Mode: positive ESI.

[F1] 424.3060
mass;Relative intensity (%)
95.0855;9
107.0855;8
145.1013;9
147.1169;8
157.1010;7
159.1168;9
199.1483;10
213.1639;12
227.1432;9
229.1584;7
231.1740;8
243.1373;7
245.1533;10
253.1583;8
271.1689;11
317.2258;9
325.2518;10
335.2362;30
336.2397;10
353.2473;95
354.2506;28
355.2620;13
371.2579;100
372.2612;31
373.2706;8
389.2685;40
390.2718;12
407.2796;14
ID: Likely 3-alpha-7-beta-12-keto, CC(CCC(=O)O)C1CCC2C3C(O)CC4CC(O)CCC4(C)C3CC(=O)C12C or a close isomer (C24H38O5, [M+NH4]+). Class: Steroids and steroid derivatives. (p = 0.84). Eluted at 244 s.
Structure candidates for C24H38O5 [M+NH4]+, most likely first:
  3-alpha-7-beta-12-keto, CC(CCC(=O)O)C1CCC2C3C(O)CC4CC(O)CCC4(C)C3CC(=O)C12C 46%
  CC(CCC(=O)O)C1CCC2C3C(=O)C(O)C4CC(O)CCC4(C)C3CCC12C 5%
  3alpha,12beta-Dihydroxy-11-oxo-5beta-cholan-24-oic Acid, CC(CCC(=O)O)C1CCC2C3CCC4CC(O)CCC4(C)C3C(=O)C(O)C12C 4%
  CC(CCC(=O)O)C1CCC2C3OC(=O)CC4CC(O)CCC4(C)C3CCC12C 3%
  CC(CCC(=O)O)C1CC(=O)C2C3CCC4CC(O)CCC4(C)C3CC(O)C12C 3%
  not listed 39%
Peaks:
  407.2796 C24H39O5+
  389.2685 C24H37O4+
  371.2579 C24H35O3+
  353.2473 C24H33O2+
  335.2362 C24H31O+
  325.2518 C23H33O+
  231.1740 C16H23O+
  229.1584 C16H21O+
  227.1432 C16H19O+
  213.1639 C16H21+
  199.1483 C15H19+
  159.1168 C12H15+
  157.1010 C12H13+
  147.1169 C11H15+
  145.1013 C11H13+
  107.0855 C8H11+
  95.0855 C7H11+

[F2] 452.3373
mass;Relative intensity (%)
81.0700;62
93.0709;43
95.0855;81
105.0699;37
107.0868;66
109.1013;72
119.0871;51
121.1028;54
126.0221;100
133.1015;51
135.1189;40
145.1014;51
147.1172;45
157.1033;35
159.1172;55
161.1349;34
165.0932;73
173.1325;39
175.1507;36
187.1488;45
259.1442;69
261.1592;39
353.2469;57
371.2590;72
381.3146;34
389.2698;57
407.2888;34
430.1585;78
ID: Tentative composition C26H46NO5+. Eluted at 246 s.

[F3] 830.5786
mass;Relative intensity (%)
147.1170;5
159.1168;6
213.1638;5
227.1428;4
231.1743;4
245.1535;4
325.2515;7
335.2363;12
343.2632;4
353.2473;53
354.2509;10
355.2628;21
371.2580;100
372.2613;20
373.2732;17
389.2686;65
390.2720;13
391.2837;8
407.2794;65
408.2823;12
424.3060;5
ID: Likely 3-Dehydrocholic acid, CC(CCC(=O)O)C1CCC2C3C(O)CC4CC(=O)CCC4(C)C3CC(O)C12C or a close isomer (C24H38O5, [2M+NH4]+). Class: Steroids and steroid derivatives. Another ion of the same compound would help confirm this. (p = 0.77). Eluted at 247 s.
Peaks:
  424.3060 C24H42NO5+
  407.2794 C24H39O5+
  391.2837 C24H39O4+
  389.2686 C24H37O4+
  373.2732 C24H37O3+
  371.2580 C24H35O3+
  355.2628 C24H35O2+
  353.2473 C24H33O2+
  343.2632 C23H35O2+
  335.2363 C24H31O+
  325.2515 C23H33O+
  245.1535 C16H21O2+
  231.1743 C16H23O+
  227.1428 C16H19O+
  213.1638 C16H21+
  159.1168 C12H15+
  147.1170 C11H15+

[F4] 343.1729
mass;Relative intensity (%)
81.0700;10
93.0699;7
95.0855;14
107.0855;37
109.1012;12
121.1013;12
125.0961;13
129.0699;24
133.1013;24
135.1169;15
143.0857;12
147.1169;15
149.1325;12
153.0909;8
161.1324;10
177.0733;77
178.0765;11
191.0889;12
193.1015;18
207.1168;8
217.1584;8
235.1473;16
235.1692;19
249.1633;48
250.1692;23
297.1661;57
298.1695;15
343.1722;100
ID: Tentative composition C21H27O2S+. (p = 0.58). Eluted at 248 s.
Peaks:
  343.1722 precursor
  297.1661 C20H25S+
  249.1633 C19H21+
  235.1692 C15H23O2+
  235.1473 C18H19+
  217.1584 C15H21O+
  207.1168 C16H15+
  193.1015 C15H13+
  191.0889 C12H15S+
  177.0733 C11H13S+
  161.1324 C12H17+
  153.0909 C9H13O2+
  149.1325 C11H17+
  147.1169 C11H15+
  143.0857 C11H11+
  135.1169 C10H15+
  133.1013 C10H13+
  129.0699 C10H9+
  125.0961 C8H13O+
  121.1013 C9H13+
  109.1012 C8H13+
  107.0855 C8H11+
  95.0855 C7H11+
  93.0699 C7H9+
  81.0700 C6H9+

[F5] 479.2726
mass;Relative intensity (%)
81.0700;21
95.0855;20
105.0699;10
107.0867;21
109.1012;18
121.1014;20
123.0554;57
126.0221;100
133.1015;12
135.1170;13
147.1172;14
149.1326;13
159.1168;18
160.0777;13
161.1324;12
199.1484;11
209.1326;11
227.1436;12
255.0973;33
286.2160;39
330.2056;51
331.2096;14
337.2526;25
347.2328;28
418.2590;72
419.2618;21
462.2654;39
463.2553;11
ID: Tentative composition C25H39N2O7+. (p = 0.74). Eluted at 248 s.
Peaks:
  463.2553 C25H37NO7+•
  418.2590 C24H36NO5+
  347.2328 C20H31N2O3+
  337.2526 C24H33O+
  330.2056 C20H28NO3+
  286.2160 C19H28NO+
  255.0973 C11H15N2O5+
  227.1436 C16H19O+
  209.1326 C16H17+
  199.1484 C15H19+
  161.1324 C12H17+
  159.1168 C12H15+
  149.1326 C11H17+
  147.1172 C11H15+
  135.1170 C10H15+
  133.1015 C10H13+
  123.0554 C6H7N2O+
  121.1014 C9H13+
  109.1012 C8H13+
  105.0699 C8H9+
  95.0855 C7H11+
  81.0700 C6H9+

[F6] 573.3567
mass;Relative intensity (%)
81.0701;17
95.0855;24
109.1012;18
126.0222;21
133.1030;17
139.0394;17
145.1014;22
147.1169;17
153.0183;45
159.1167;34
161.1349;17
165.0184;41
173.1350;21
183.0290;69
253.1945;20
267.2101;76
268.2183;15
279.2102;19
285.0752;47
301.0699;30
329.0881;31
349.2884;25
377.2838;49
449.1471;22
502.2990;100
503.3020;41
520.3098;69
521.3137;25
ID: C29H53N2O7S+; most likely C29H49NO7S as [M+NH4]+. No structure assigned. Class: Steroids and steroid derivatives. A better scan would help confirm this. (p = 0.90). Eluted at 249 s.
Peaks:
  520.3098 C29H46NO5S+
  502.2990 C29H44NO4S+
  268.2183 C20H28+•
  267.2101 C20H27+
  253.1945 C19H25+
  183.0290 C8H7O5+
  173.1350 C10H21S+
  165.0184 C8H5O4+
  161.1349 C9H21S+
  159.1167 C12H15+
  153.0183 C7H5O4+
  147.1169 C11H15+
  145.1014 C11H13+
  139.0394 C7H7O3+
  126.0222 C2H8NO3S+
  109.1012 C8H13+
  95.0855 C7H11+
  81.0701 C6H9+

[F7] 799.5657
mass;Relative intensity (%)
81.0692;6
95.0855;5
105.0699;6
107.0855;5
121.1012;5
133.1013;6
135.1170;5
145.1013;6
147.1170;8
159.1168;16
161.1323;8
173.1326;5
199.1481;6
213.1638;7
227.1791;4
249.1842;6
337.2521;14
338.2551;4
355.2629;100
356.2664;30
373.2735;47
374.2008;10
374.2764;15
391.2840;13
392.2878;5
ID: Small ions: 173.1326 C13H17+, 161.1323 C12H17+, 159.1168 C12H15+, 147.1170 C11H15+, 145.1013 C11H13+, 135.1170 C10H15+, 133.1013 C10H13+, 107.0855 C8H11+, 105.0699 C8H9+, 81.0692 C6H9+. Eluted at 249 s.

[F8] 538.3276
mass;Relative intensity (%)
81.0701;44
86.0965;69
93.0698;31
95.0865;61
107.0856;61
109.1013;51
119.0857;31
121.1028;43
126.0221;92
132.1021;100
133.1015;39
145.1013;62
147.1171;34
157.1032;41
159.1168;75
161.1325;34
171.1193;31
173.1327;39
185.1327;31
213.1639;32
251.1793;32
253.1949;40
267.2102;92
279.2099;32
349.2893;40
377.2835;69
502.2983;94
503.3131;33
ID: Small ions: 173.1327 C13H17+, 161.1325 C12H17+, 159.1168 C12H15+, 147.1171 C11H15+, 145.1013 C11H13+, 133.1015 C10H13+, 119.0857 C9H11+, 109.1013 C8H13+, 107.0856 C8H11+, 95.0865 C7H11+, 93.0698 C7H9+, 86.0965 C5H12N+, 81.0701 C6H9+. Commonly read as 86.0965 (leucine or isoleucine immonium), though other structures fit. Eluted at 250 s.

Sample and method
Species: Mus musculus
Instrument: Q-Exactive
Preparation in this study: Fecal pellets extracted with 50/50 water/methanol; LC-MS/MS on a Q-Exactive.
Extract: 50/50 water/methanol
Time: collection 2
Genotype: LDLR knockout
Setting: On counter
Medium: high-fat diet
Dose: 8 weeks
Material: feces
Cage: 4
Treatment: room air control
Latitude and longitude as deposited: 32.84 N, 117.26 W
Title: Mouse Fecal Metabolites
